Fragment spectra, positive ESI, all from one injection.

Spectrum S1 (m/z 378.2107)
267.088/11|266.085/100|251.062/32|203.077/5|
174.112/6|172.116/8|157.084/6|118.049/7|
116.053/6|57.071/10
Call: Small ions: 57.071 C4H9+. Tentative formulas, best first: C21H32NO3S+, score 0.22; C15H33NNaO8+, score 0.20. Eluted at 41.7 min.

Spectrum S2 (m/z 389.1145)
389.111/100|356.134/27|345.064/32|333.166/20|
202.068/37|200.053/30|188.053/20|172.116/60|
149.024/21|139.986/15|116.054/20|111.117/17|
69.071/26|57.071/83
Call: Small ions: 111.117 C8H15+, 69.071 C5H9+, 57.071 C4H9+. Eluted at 41.7 min.

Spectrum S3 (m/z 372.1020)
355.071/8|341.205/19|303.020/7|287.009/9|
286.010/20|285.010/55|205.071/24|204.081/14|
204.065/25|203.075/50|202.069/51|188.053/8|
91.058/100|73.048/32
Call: Reads as metal adduct ion. Eluted at 41.7 min.

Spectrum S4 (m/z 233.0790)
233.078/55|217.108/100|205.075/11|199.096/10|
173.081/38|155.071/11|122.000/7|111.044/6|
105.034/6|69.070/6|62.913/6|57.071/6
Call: Small ions: 111.044 C6H7O2+, 69.070 C5H9+, 57.071 C4H9+. Eluted at 41.6 min.

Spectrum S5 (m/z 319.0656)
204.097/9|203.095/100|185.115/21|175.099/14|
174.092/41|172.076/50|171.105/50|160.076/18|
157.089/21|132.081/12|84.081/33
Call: Small ions: 84.081 C5H10N+. Eluted at 41.6 min.

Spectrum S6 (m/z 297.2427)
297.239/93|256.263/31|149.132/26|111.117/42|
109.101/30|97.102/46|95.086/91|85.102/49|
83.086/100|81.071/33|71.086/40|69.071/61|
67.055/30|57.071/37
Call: Tentative formulas, best first: C18H33O3+, score 0.90. Assuming C18H33O3+: assigned ions: 111.117 C8H15+, 109.101 C8H13+, 97.102 C7H13+, 95.086 C7H11+, 85.102 C6H13+, 83.086 C6H11+, 81.071 C6H9+, 71.086 C5H11+, 69.071 C5H9+, 67.055 C5H7+, 57.071 C4H9+. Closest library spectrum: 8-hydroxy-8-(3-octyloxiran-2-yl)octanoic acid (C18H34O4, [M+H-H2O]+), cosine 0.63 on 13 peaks; too weak to name it. Eluted at 41.7 min.

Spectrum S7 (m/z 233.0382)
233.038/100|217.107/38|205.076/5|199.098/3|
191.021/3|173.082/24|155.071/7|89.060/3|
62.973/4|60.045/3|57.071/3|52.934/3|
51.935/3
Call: No confident match or formula. Eluted at 41.6 min.

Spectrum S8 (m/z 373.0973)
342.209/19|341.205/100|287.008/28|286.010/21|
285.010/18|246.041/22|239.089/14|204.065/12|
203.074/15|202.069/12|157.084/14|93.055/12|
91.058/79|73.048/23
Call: Small ions: 93.055 C3H9O3+. Eluted at 41.7 min.

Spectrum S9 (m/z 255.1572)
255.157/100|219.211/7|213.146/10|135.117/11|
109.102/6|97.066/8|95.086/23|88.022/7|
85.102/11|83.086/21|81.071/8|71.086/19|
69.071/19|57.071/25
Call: Mass differences fit C2H2O to 213.146. Small ions: 85.102 C6H13+, 83.086 C6H11+, 71.086 C5H11+, 69.071 C5H9+, 57.071 C4H9+. Tentative formulas, best first: C12H24NaO4+, score 0.20. Eluted at 41.6 min.

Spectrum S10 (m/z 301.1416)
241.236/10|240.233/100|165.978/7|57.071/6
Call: Composition C16H22NaO4+; not identified further. This ion alone may not settle the call. Eluted at 41.7 min.

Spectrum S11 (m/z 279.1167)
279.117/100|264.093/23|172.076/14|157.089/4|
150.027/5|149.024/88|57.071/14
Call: Likely formula C14H18N2O2S ([M+H]+, ion C14H19N2O2S+). Eluted at 41.7 min.

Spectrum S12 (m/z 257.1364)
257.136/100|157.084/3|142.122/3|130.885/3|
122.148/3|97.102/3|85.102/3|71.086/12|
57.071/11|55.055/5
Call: Small ions: 97.102 C7H13+, 85.102 C6H13+, 71.086 C5H11+, 57.071 C4H9+, 55.055 C4H7+. Eluted at 41.6 min.

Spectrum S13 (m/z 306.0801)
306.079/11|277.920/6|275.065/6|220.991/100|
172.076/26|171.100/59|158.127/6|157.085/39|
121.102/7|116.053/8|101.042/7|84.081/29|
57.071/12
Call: Tentative formulas, best first: C9H17NNaO9+, score 0.56. If right, neutral C9H17NO9, [M+Na]+. Assuming C9H17NNaO9+: fragment formulas: 220.991 C4H6NaO9+, 157.085 C6H14NaO3+, 84.081 C5H10N+, 57.071 C4H9+. Eluted at 41.6 min.

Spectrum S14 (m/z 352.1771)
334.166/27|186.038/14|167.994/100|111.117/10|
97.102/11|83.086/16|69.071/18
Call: Tentatively 1-(1,3-benzothiazol-2-ylsulfanyl)dodecan-2-ol, CCCCCCCCCCC(O)CSc1nc2ccccc2s1 or a related isomer (C19H29NOS2, [M+H]+). Eluted at 41.6 min.
Peak formulas, by exact mass: 69.071 C5H9+; 83.086 C6H11+; 97.102 C7H13+; 111.117 C8H15+; 167.994 C7H6NS2+; 186.038 C11H8NS+; 334.166 C19H28NS2+
Candidates for C19H29NOS2 [M+H]+, with the chance of each: 1-(1,3-benzothiazol-2-ylsulfanyl)dodecan-2-ol, CCCCCCCCCCC(O)CSc1nc2ccccc2s1 (0.33); CCCCCCCCCC(C)(O)CSc1nc2ccccc2s1 (in silico) (0.03); none of these (0.64)

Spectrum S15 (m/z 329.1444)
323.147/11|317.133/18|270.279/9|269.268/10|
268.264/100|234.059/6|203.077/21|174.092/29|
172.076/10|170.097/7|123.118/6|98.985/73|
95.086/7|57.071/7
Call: Small ions: 123.118 C9H15+, 95.086 C7H11+, 57.071 C4H9+. Eluted at 41.7 min.

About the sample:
Source given for the study: environmental samples
Material: fracking fluid
Method: amino acid targeted analysis
Study: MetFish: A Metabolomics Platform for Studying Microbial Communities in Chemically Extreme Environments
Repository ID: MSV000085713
